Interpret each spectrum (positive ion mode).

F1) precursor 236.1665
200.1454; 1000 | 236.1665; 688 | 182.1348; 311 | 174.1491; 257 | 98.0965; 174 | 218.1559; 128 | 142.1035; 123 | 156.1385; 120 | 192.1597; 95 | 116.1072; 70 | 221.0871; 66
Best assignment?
Mass differences fit H2O to 218.1559, 2 H2O to 200.1454, 3 H2O to 182.1348. Fragments with one fitting formula: 174.1491 C9H20NO2+, 156.1385 C9H18NO+, 116.1072 C6H14NO+, 98.0965 C6H12N+. Formula: undetermined. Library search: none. Eluted at 41 s.

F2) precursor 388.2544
89.0599; 1000 [C4H9O2+ (*CCOCCO)] | 133.0860; 728 [C6H13O3+ (*CCOCCOCCO)] | 115.0562; 459 | 159.0823; 293 | 371.2288; 265 [C16H35O9+ loss of NH3] | 177.1123; 167 [C8H17O4+ (*CCOCCOCCOCCO)] | 203.1081; 125 | 87.0443; 103 [C4H7O2+] | 315.9169; 42 | 78.9759; 36 | 283.1758; 36 | 306.8521; 36
What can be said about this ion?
[M+NH4]+ of C16H34O9, probably Octaethylene glycol, OCCOCCOCCOCCOCCOCCOCCOCCO. (p = 0.88). Eluted at 44 s.
Ranked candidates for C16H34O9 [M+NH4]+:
  Octaethylene glycol, OCCOCCOCCOCCOCCOCCOCCOCCO 0.88
  none of these 0.12

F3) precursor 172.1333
172.1333; 1000 [precursor] | 114.0914; 260 [C6H12NO+ loss of C3H6O] | 154.1228; 233 [C9H16NO+ loss of H2O] | 121.0078; 205 | 139.0180; 149 | 112.1123; 146 [C7H14N+ loss of C2H4O2] | 130.9665; 118 | 148.9769; 92 | 101.1154; 86 | 96.0810; 84 [C6H10N+ loss of C3H8O2] | 84.9600; 79 | 112.0758; 69 [C6H10NO+ loss of C3H8O] | 155.1264; 64 | 109.1013; 54 [C8H13+ loss of CH5NO2] | 100.1121; 54 [C6H14N+ loss of C3H4O2] | 126.0916; 45 [C7H12NO+ loss of C2H6O] | 107.9504; 36 | 113.0835; 35 | 154.0859; 34 | 136.1125; 33 [C9H14N+ loss of 2 H2O] | 155.0697; 31 | 167.0136; 31 | 154.1423; 31 | 149.0027; 30 | 83.0855; 29 [C6H11+ loss of C3H7NO2] | 130.0866; 28 [C6H12NO2+ loss of C3H6] | 97.0892; 28 | 88.0508; 28
Annotation?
Ion C9H18NO2+, likely [M+H]+ of C9H17NO2; structure open. (p = 0.73). Eluted at 55 s.

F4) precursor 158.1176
158.1178; 1000 [precursor] | 140.1071; 497 [C8H14NO+ loss of H2O] | 106.9921; 73 | 95.0856; 68 [C7H11+ loss of CH5NO2] | 125.0026; 63 | 102.0914; 41 [C5H12NO+ loss of C3H4O] | 140.0789; 38 | 98.0682; 32 | 97.0078; 32 | 94.0734; 32 | 97.0650; 28 [C6H9O+ loss of C2H7NO] | 141.0913; 24 [C8H13O2+ loss of NH3] | 112.0839; 19 | 98.0965; 18
Annotation?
Ion C8H16NO2+, likely [M+H]+ of C8H15NO2; structure open. (p = 0.86). Eluted at 164 s.

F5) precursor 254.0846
167.0163; 1000 [C8H7O2S+ loss of C4H9NO] | 87.0442; 422 [C4H7O2+ loss of C8H9NOS] | 254.0848; 385 [precursor] | 239.0614; 162 [C11H13NO3S+•] | 151.9929; 161 [C7H4O2S+•] | 121.0286; 113 [C7H5O2+ loss of C5H11NOS] | 117.0548; 109 [C5H9O3+ loss of C7H7NS] | 89.0599; 66
What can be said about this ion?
Ion C12H16NO3S+, likely [M+H]+ of C12H15NO3S; structure open. Class: Benzene and substituted derivatives. (p = 0.85). Eluted at 178 s.
Ranked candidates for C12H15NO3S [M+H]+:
  CS(=O)c1ccc(C(=O)N2CCOCC2)cc1 (in silico) 0.17
  none of these 0.83

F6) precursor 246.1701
153.0549; 1000 | 151.0757; 893 [C9H11O2+ loss of C3H13NO2] | 183.1017; 716 [C10H15O3+ loss of C2H9NO] | 211.0970; 694 | 165.0916; 336 [C10H13O2+ loss of C2H11NO2] | 171.0653; 277 | 169.0859; 244 [C9H13O3+ loss of C3H11NO] | 109.0649; 233 [C7H9O+ loss of C5H15NO3] | 229.1076; 231 | 123.0805; 231 | 95.0856; 221 [C7H11+ loss of C5H13NO4] | 95.0492; 194 [C6H7O+ loss of C6H17NO3] | 193.0858; 166 | 106.0863; 143 | 99.0439; 125 [C5H7O2+ loss of C7H17NO2] | 197.0806; 111 | 125.0598; 102 [C7H9O2+ loss of C5H15NO2] | 137.0961; 88 [C9H13O+ loss of C3H11NO3] | 111.0441; 84 [C6H7O2+ loss of C6H17NO2] | 246.1696; 84 [precursor] | 153.0912; 76 [C9H13O2+ loss of C3H11NO2] | 107.0857; 71 [C8H11+ loss of C4H13NO4] | 155.1075; 68 [C9H15O2+ loss of C3H9NO2] | 193.1238; 67 | 139.0762; 66 | 86.0968; 65 | 81.0701; 60 [C6H9+ loss of C6H15NO4] | 113.0603; 55 [C6H9O2+ loss of C6H15NO2]
Annotation?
Ion C12H24NO4+, likely [M+NH4]+ of C12H20O4; structure open. (p = 0.84). Eluted at 189 s.

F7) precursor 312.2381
267.1804; 1000 [C12H27O6+ loss of C2H7N] | 133.0861; 780 [C6H13O3+ loss of C8H21NO3] | 191.1280; 483 | 115.0754; 425 [C6H11O2+ loss of C8H23NO4] | 75.0444; 328 [C3H7O2+] | 87.0442; 322 [C4H7O2+] | 173.1178; 280 | 117.0546; 280 [C5H9O3+ loss of C9H25NO3] | 89.0597; 205 [C4H9O2+] | 113.0595; 182 [C6H9O2+ loss of C8H25NO4] | 99.0804; 142 [C6H11O+] | 267.1449; 135 | 131.0703; 126 [C6H11O3+ loss of C8H23NO3] | 97.0649; 119 [C6H9O+] | 209.1388; 97 [C9H21O5+ loss of C5H13NO] | 103.0390; 86 [C4H7O3+] | 151.0970; 74 [C6H15O4+ loss of C8H19NO2] | 91.0389; 65 [C3H7O3+] | 145.0858; 64 [C7H13O3+ loss of C7H21NO3] | 85.0651; 61 [C5H9O+] | 163.0968; 58 [C7H15O4+ loss of C7H19NO2] | 189.0903; 55 | 219.1230; 49 | 207.1229; 47 | 280.1205; 46 | 117.0911; 45 [C6H13O2+ loss of C8H21NO4] | 175.0967; 44 | 295.1188; 43
Identity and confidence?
Ion C14H34NO6+, likely [M+NH4]+ of C14H30O6; structure open. (p = 0.77). Eluted at 200 s.

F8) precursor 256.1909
256.1910; 1000 [precursor] | 167.0163; 557 | 142.0865; 377 [C7H12NO2+ loss of C7H14O] | 121.0286; 157 [C7H5O2+ loss of C7H21NO] | 151.1120; 141 [C10H15O+ loss of C4H11NO2] | 88.0759; 133 [C4H10NO+ loss of C10H16O2] | 156.1022; 120 [C8H14NO2+ loss of C6H12O] | 185.0269; 116 | 89.0599; 35 | 188.1646; 25 [C10H22NO2+ loss of C4H4O] | 120.0209; 25 | 239.1495; 24 | 112.0759; 22 | 133.0863; 18 | 98.0602; 18
What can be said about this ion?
Ion formula C14H26NO3+; adduct and structure open. A better scan would help confirm this. (p = 0.94). Eluted at 202 s.

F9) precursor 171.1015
97.0649; 1000 [C6H9O+ loss of C3H6O2] | 93.0700; 998 [C7H9+ loss of C2H6O3] | 111.0805; 409 [C7H11O+ loss of C2H4O2] | 100.1122; 350 | 139.0755; 308 [C8H11O2+ loss of CH4O] | 79.0545; 164 [C6H7+ loss of C3H8O3] | 153.0912; 143 [C9H13O2+ loss of H2O] | 135.0805; 134 [C9H11O+ loss of 2 H2O] | 107.0856; 134 [C8H11+ loss of CH2O2 + H2O] | 121.0649; 124 [C8H9O+ loss of CH6O2] | 95.0492; 85 [C6H7O+ loss of C3H8O2] | 142.1466; 78 | 129.0910; 58 [C7H13O2+ loss of C2H2O] | 125.0962; 58 [C8H13O+ loss of CH2O2] | 171.1017; 51 [precursor] | 95.0856; 51 [C7H11+ loss of C2H4O3] | 157.0862; 48 [C8H13O3+ loss of CH2] | 91.0543; 39 | 83.0857; 38
Best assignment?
Ion C9H15O3+, likely [M+H]+ of C9H14O3; structure open. (p = 0.79). Eluted at 210 s.

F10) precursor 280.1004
165.0735; 1000 [C10H13S+ loss of C4H5NO3] | 209.0632; 908 [C11H13O2S+ loss of C3H5NO] | 237.0821; 447 [C12H15NO2S+•] | 86.0602; 244 [C4H8NO+ loss of C10H10O2S] | 252.1054; 124 [C13H18NO2S+ loss of CO] | 149.0236; 122 [C8H5O3+ loss of C6H13NS] | 280.0968; 102 | 150.0269; 76 | 87.0442; 56 [C4H7O2+ loss of C10H11NOS] | 192.0606; 51 | 177.0736; 48 [C11H13S+ loss of C3H5NO3] | 101.0598; 36
What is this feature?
Ion formula probably C14H18NO3S+. (p = 0.65). Eluted at 230 s.

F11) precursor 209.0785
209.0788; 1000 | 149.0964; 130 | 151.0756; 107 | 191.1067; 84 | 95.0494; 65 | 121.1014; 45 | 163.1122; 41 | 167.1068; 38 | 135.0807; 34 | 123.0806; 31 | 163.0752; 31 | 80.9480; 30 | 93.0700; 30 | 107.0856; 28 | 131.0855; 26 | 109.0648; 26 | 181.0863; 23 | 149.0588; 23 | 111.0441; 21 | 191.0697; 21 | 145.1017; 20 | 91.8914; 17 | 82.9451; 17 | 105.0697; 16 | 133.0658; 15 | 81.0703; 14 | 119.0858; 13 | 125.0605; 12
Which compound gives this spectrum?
Ion formula probably C9H14NaO4+. Eluted at 237 s.

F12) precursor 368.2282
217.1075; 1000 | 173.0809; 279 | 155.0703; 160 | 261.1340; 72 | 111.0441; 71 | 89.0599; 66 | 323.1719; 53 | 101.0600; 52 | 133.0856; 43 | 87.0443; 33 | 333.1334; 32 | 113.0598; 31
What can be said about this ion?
Ion formula C16H34NO8+; adduct and structure open. This ion alone may not settle the call. Some main peaks are unassigned, so the spectrum may be mixed. Eluted at 245 s.

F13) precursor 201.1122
142.1592; 1000 | 111.0442; 323 [C6H7O2+ loss of C4H10O2] | 137.0962; 296 [C9H13O+ loss of CH2O2 + H2O] | 201.1126; 278 [precursor] | 101.0598; 246 [C5H9O2+ loss of C5H8O2] | 129.0547; 218 [C6H9O3+ loss of C4H8O] | 128.1435; 214 | 119.0857; 204 [C9H11+ loss of CH6O4] | 95.0857; 202 [C7H11+ loss of C3H6O4] | 165.0913; 137 [C10H13O2+ loss of 2 H2O] | 123.0805; 96 | 83.0494; 90 [C5H7O+ loss of C5H10O3] | 155.1069; 87 [C9H15O2+ loss of CH2O2] | 183.1016; 86 [C10H15O3+ loss of H2O] | 147.0648; 85 [C6H11O4+ loss of C4H6] | 109.1014; 70 [C8H13+ loss of C2H4O4] | 151.0758; 69 [C9H11O2+ loss of CH6O2] | 93.0702; 62 [C7H9+ loss of C3H8O4] | 81.0702; 56 [C6H9+ loss of C4H8O4] | 169.0323; 51 | 107.0856; 45 [C8H11+ loss of C2H6O4] | 141.0909; 44 [C8H13O2+ loss of C2H4O2] | 86.0965; 40 | 97.0649; 38 | 99.0440; 35 | 147.1169; 33 | 121.1010; 31 | 131.9741; 30
Annotation?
Ion formula C10H17O4+; adduct and structure open. (p = 0.97). Eluted at 265 s.

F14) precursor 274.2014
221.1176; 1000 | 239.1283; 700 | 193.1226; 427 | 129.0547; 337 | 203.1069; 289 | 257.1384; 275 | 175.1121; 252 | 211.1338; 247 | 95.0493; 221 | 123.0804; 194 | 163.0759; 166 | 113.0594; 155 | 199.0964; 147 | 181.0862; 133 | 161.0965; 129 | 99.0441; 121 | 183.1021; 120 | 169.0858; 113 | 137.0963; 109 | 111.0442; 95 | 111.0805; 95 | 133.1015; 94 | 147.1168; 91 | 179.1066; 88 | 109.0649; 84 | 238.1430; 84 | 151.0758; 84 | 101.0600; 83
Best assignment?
Ion formula C14H28NO4+; adduct and structure open. Some main peaks are unassigned, so the spectrum may be mixed. Eluted at 268 s.

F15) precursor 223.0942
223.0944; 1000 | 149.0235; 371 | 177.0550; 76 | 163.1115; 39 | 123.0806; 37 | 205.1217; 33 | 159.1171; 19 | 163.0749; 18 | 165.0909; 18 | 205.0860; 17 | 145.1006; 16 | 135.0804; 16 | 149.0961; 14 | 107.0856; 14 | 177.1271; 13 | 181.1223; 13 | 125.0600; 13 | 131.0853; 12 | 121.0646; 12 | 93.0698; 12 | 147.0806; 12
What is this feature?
Ion formula probably C10H16NaO4+. Eluted at 288 s.

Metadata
Source given for the study: Ocean Environmental Samples
Acquired on: Q Exactive
Sample: method: Q Exactive LC-MS
Dataset: 220420 PlumesBlooms EnvMetabOrbi
